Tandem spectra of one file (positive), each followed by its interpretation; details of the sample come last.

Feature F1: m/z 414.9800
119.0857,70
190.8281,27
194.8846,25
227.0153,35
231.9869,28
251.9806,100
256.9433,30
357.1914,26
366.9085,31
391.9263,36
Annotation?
Reads as inorganic or metal-containing ion. (p = 0.65). Elutes at 16.9 min. Collision energy 35.

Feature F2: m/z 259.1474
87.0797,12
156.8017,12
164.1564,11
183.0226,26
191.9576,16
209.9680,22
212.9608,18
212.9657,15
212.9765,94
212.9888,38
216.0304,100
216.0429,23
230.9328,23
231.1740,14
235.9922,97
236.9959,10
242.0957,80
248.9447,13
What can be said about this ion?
Reads as inorganic or metal-containing ion. A better scan would help confirm this. (p = 0.78). Elutes at 17.1 min. Collision energy 35.

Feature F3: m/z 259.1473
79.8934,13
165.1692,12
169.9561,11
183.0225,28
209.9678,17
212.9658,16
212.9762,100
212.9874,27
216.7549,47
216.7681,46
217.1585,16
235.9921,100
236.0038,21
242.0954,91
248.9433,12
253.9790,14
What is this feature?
Reads as inorganic or metal-containing ion. A better scan would help confirm this. (p = 0.78). Elutes at 16.9 min. Collision energy 35.

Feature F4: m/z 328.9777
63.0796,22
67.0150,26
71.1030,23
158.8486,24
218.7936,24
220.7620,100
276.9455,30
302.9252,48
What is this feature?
Reads as inorganic or metal-containing ion. (p = 0.65). Elutes at 17.0 min. Collision energy 35.

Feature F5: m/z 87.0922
70.0658,100 (C4H8N+ loss of NH3)
87.0922,21 (precursor)
Identity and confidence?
Likely formula C4H10N2 ([M+H]+, ion C4H11N2+). (p = 0.85). Elutes at 17.0 min. Collision energy 35.
Ranked candidates for C4H10N2 [M+H]+: 2-methylprop-1-ene-1,1-diamine, CC(C)=C(N)N (0.11) | 1-imino-2-methylpropan-2-amine, CC(C)(N)C=N (0.04) | but-3-ene-1,1-diamine, C=CCC(N)N (0.04) | 2-(methylideneamino)propan-2-amine, C=NC(C)(C)N (0.04) | pyrrolidin-3-amine, NC1CCNC1 (0.03) | something else (0.74)

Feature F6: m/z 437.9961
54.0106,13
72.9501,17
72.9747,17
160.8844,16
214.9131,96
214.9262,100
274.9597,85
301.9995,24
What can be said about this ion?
Reads as inorganic or metal-containing ion. (p = 0.80). Elutes at 16.9 min. Collision energy 35.

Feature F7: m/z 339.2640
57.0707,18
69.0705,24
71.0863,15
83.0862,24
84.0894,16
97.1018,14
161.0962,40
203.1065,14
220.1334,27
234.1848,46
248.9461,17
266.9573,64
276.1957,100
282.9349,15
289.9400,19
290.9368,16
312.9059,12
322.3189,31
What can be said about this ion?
Ion formula probably C19H35N2O3+. Elutes at 17.1 min. Collision energy 35.

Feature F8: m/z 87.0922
53.0394,3
58.0659,3
70.0659,100 (C4H8N+ loss of NH3)
87.0923,20 (precursor)
Which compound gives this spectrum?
Likely formula C4H10N2 ([M+H]+, ion C4H11N2+). (p = 0.85). Elutes at 17.2 min. Collision energy 35.
Ranked candidates for C4H10N2 [M+H]+: 2-methylprop-1-ene-1,1-diamine, CC(C)=C(N)N (0.11) | 1-imino-2-methylpropan-2-amine, CC(C)(N)C=N (0.04) | but-3-ene-1,1-diamine, C=CCC(N)N (0.04) | 2-(methylideneamino)propan-2-amine, C=NC(C)(C)N (0.04) | pyrrolidin-3-amine, NC1CCNC1 (0.03) | something else (0.74)

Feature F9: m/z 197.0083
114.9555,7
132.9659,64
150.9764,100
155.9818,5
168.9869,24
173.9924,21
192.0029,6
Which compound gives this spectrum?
Reads as inorganic or metal-containing ion. (p = 0.80). Elutes at 17.0 min. Collision energy 35.

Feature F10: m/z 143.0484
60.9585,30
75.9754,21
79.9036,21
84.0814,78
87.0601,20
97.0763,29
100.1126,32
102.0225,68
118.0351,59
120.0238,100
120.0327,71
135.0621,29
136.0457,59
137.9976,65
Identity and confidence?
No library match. Formula: undetermined. Elutes at 16.8 min. Collision energy 35.

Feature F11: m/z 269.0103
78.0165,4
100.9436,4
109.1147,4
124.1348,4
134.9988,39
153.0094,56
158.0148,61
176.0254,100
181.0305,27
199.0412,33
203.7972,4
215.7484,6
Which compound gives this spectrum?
Reads as metal adduct ion. (p = 0.51). Elutes at 16.9 min. Collision energy 35.

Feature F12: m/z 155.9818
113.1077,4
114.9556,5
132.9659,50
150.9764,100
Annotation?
Reads as inorganic or metal-containing ion. (p = 0.80). Elutes at 16.9 min. Collision energy 35.

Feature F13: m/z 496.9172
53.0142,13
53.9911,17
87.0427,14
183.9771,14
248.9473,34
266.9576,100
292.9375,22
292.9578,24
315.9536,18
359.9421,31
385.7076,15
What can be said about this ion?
Reads as inorganic or metal-containing ion. (p = 0.80). Elutes at 16.8 min. Collision energy 35.

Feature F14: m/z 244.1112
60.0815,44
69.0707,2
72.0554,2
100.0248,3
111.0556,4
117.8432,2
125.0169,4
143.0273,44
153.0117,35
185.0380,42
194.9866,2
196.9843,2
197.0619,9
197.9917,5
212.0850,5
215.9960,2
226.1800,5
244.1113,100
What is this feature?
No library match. Formula: undetermined. Mass differences fit CH4O to 212.0850, C3H9N to 185.0380. Small ions: 111.0556 C5H7N2O+. Elutes at 17.2 min. Collision energy 35.

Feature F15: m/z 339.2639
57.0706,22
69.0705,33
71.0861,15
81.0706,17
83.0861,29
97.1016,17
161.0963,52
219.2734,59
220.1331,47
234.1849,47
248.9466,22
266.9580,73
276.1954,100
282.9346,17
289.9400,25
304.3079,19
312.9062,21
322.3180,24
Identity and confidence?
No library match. Formula: undetermined. Small ions: 97.1016 C7H13+, 83.0861 C6H11+, 71.0861 C5H11+. Elutes at 16.9 min. Collision energy 35.

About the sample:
MS platform: Q Exactive
Study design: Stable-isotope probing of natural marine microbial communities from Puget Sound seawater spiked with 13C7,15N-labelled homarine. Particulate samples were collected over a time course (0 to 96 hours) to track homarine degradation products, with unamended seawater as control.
Run details: method: HILIC positive mode DDA; material: standard mix of compounds in water; run type: standard; sample source: Standards; chromatography: HILIC; SeQuant ZIC- pHILIC (150 x 2.1mm,5um)
Study: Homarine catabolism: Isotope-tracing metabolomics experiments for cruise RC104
